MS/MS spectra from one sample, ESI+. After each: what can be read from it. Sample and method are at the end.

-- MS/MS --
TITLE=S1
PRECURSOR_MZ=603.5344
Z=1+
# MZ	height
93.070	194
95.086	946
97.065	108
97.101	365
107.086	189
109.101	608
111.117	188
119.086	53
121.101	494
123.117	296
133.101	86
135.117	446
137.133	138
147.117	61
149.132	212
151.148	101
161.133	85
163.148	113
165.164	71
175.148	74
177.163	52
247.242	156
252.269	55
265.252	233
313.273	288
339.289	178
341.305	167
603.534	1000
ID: C39H71O4+; most likely C39H72O5 as [M+H-H2O]+. No structure assigned. Likely class: Glycerolipids. RT = 3660 s.
Assigned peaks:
- 93.070: C7H9+
- 95.086: C7H11+
- 97.065: C6H9O+
- 97.101: C7H13+
- 107.086: C8H11+
- 109.101: C8H13+
- 111.117: C8H15+
- 119.086: C9H11+
- 121.101: C9H13+
- 123.117: C9H15+
- 133.101: C10H13+
- 135.117: C10H15+
- 137.133: C10H17+
- 147.117: C11H15+
- 149.132: C11H17+
- 151.148: C11H19+
- 161.133: C12H17+
- 163.148: C12H19+
- 165.164: C12H21+
- 175.148: C13H19+
- 177.163: C13H21+
- 247.242: C18H31+
- 265.252: C18H33O+
- 313.273: C19H37O3+
- 339.289: C21H39O3+
- 341.305: C21H41O3+
- 603.534: C39H71O4+ precursor

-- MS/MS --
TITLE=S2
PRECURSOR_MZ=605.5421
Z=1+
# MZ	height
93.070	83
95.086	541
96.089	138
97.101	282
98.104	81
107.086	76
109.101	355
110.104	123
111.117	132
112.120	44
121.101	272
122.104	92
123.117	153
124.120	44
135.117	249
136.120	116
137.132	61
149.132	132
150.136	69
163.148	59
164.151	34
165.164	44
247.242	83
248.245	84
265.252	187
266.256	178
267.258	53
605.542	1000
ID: Best ion formula, uncertain: C39H71O4+. RT = 3606 s

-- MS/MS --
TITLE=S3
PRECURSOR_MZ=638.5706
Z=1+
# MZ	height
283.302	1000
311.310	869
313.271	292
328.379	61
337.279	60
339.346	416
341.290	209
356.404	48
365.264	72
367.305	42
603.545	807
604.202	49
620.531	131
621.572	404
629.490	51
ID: Best ion formula, uncertain: C39H76NO5+. RT = 3657 s

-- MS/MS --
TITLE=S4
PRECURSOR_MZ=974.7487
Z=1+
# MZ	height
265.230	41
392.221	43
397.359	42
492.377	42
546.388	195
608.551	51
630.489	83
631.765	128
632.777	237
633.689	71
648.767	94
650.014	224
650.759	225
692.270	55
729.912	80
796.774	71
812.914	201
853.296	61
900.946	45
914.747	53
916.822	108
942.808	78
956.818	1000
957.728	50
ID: Composition C54H104NO13+; not identified further. A better scan would help confirm this. Much of the strong signal is not assigned to this ion. RT = 3653 s

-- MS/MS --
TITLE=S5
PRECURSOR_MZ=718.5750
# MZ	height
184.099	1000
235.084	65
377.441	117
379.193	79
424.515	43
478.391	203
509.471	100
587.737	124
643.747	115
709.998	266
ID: Best ion formula, uncertain: C40H81NO7P+. A better scan would help confirm this. RT = 3616 s

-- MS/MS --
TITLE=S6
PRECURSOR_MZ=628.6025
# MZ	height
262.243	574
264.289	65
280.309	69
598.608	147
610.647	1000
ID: Composition C42H78NO2+; not identified further. A better scan would help confirm this. Much of the strong signal is not assigned to this ion. RT = 3650 s

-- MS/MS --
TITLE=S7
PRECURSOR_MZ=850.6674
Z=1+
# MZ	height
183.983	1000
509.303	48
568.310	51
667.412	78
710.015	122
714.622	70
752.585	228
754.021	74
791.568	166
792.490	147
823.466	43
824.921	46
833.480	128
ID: Best ion formula, uncertain: C50H93NO7P+. A better scan would help confirm this. RT = 3619 s

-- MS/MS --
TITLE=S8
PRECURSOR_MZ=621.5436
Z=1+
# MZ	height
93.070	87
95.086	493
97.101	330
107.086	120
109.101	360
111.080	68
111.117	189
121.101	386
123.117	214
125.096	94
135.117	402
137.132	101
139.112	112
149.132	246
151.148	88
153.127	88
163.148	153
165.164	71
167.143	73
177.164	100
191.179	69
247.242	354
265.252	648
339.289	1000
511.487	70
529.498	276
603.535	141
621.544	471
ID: Best ion formula, uncertain: C39H73O5+. RT = 3607 s.
Assigned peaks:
- 93.070: C7H9+
- 95.086: C7H11+
- 97.101: C7H13+
- 107.086: C8H11+
- 109.101: C8H13+
- 111.080: C7H11O+
- 111.117: C8H15+
- 121.101: C9H13+
- 123.117: C9H15+
- 125.096: C8H13O+
- 135.117: C10H15+
- 137.132: C10H17+
- 139.112: C9H15O+
- 149.132: C11H17+
- 151.148: C11H19+
- 153.127: C10H17O+
- 163.148: C12H19+
- 165.164: C12H21+
- 167.143: C11H19O+
- 177.164: C13H21+
- 191.179: C14H23+
- 247.242: C18H31+
- 265.252: C18H33O+
- 339.289: C21H39O3+
- 511.487: C36H63O+
- 529.498: C36H65O2+ (loss of C3H8O3)
- 603.535: C39H71O4+ (loss of H2O)
- 621.544: C39H73O5+ precursor

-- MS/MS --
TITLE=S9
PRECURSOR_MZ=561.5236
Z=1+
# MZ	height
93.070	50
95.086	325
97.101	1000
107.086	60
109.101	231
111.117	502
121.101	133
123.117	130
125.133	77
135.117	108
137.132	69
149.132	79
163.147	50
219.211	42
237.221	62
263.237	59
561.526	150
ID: Best ion formula, uncertain: C37H69O3+. Another ion of the same compound would help confirm this. RT = 3632 s.
Assigned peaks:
- 93.070: C7H9+
- 95.086: C7H11+
- 97.101: C7H13+
- 107.086: C8H11+
- 109.101: C8H13+
- 111.117: C8H15+
- 121.101: C9H13+
- 123.117: C9H15+
- 125.133: C9H17+
- 135.117: C10H15+
- 137.132: C10H17+
- 149.132: C11H17+
- 163.147: C12H19+
- 219.211: C16H27+
- 237.221: C16H29O+
- 263.237: C18H31O+
- 561.526: C37H69O3+ precursor

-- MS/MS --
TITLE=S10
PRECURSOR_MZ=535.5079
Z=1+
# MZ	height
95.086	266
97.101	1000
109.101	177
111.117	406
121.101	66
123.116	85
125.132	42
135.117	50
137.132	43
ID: Best ion formula, uncertain: C35H67O3+. RT = 3606 s.
Assigned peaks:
- 95.086: C7H11+
- 97.101: C7H13+
- 109.101: C8H13+
- 111.117: C8H15+
- 121.101: C9H13+
- 123.116: C9H15+
- 125.132: C9H17+
- 135.117: C10H15+
- 137.132: C10H17+

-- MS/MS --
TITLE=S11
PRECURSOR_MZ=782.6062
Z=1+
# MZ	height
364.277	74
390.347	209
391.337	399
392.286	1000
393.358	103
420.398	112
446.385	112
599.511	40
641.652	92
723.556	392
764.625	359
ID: Best ion formula, uncertain: C45H85NO7P+. RT = 3656 s

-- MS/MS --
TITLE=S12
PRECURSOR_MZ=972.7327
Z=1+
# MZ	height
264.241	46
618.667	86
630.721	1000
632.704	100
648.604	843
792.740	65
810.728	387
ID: Composition C54H102NO13+; not identified further. Likely class: Sphingolipids. A better scan would help confirm this. RT = 3612 s.
Assigned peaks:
- 632.704: C44H90N+
- 792.740: C50H98NO5+

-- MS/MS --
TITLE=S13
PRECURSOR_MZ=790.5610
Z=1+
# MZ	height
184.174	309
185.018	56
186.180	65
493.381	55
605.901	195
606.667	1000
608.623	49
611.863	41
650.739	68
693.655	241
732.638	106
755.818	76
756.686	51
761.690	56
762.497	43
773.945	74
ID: Composition C42H81NO10P+; not identified further. A better scan would help confirm this. Much of the strong signal is not assigned to this ion. RT = 3630 s

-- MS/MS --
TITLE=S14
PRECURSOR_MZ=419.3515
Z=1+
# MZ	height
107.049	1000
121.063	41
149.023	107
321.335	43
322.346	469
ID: Best ion formula, uncertain: C27H47O3+. Likely class: Steroids and steroid derivatives. A better scan would help confirm this. RT = 3642 s.
Structure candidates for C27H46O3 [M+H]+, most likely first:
- 7alpha,25-dihydroxycholesterol, CC(CCCC(C)(C)O)C1CCC2C3C(O)C=C4CC(O)CCC4(C)C3CCC12C (8%)
- cholest-5-ene-3beta,7alpha,26-triol, CC(CO)CCCC(C)C1CCC2C3C(O)C=C4CC(O)CCC4(C)C3CCC12C (4%)
- not listed (88%)
Assigned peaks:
- 107.049: C7H7O+

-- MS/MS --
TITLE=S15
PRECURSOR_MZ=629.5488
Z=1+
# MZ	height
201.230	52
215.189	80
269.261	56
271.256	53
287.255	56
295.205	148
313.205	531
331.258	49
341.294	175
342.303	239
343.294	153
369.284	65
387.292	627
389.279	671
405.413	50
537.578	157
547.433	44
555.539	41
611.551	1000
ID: Composition C41H73O4+; not identified further. A better scan would help confirm this. Much of the strong signal is not assigned to this ion. RT = 3622 s

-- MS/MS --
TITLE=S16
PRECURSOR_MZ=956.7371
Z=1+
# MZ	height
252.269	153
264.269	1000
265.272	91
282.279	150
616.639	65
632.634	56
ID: Tentatively the lipid Hex2Cer 42:1;O2 (C54H103NO13, [M+H-H2O]+). RT = 3662 s.
Assigned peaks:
- 252.269: C17H34N+
- 264.269: C18H34N+
- 282.279: C18H36NO+
- 616.639: C42H82NO+
- 632.634: C42H82NO2+

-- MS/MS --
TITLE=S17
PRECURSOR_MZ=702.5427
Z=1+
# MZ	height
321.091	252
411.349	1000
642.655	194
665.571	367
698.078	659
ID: Likely the lipid PE 34:0 (C39H78NO8P, [M+H-H2O]+). RT = 3651 s

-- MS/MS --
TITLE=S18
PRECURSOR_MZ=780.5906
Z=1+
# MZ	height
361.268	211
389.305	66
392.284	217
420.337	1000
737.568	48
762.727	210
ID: Best ion formula, uncertain: C45H83NO7P+. Likely class: Glycerophospholipids. RT = 3609 s.
Assigned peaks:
- 389.305: C25H41O3+

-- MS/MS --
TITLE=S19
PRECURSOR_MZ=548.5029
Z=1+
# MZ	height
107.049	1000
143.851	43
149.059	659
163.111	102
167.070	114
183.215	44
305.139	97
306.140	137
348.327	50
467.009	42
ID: Likely Irganox 1076, CCCCCCCCCCCCCCCCCCOC(=O)CCc1cc(C(C)(C)C)c(O)c(C(C)(C)C)c1 or a close isomer (C35H62O3, [M+NH4]+). Likely class: Fatty Acyls. RT = 3633 s.
Structure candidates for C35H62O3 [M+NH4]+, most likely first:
- Irganox 1076, CCCCCCCCCCCCCCCCCCOC(=O)CCc1cc(C(C)(C)C)c(O)c(C(C)(C)C)c1 (79%)
- not listed (21%)
Assigned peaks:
- 107.049: C7H7O+
- 149.059: C9H9O2+
- 163.111: C11H15O+
- 167.070: C9H11O3+
- 348.327: C23H42NO+

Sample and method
Sample origin: Homo sapiens
MS platform: LTQ Orbitrap Velos
Sample: strain: Calu-3; method: lipidomics LC-MS/MS, positive mode, C18 column, LTQ Orbitrap Velos; material: cultured lung cells, lipid extract; time: 36 h; treatment: mock infection; extract: MPLEx chloroform/methanol, organic phase (lipids)
Title: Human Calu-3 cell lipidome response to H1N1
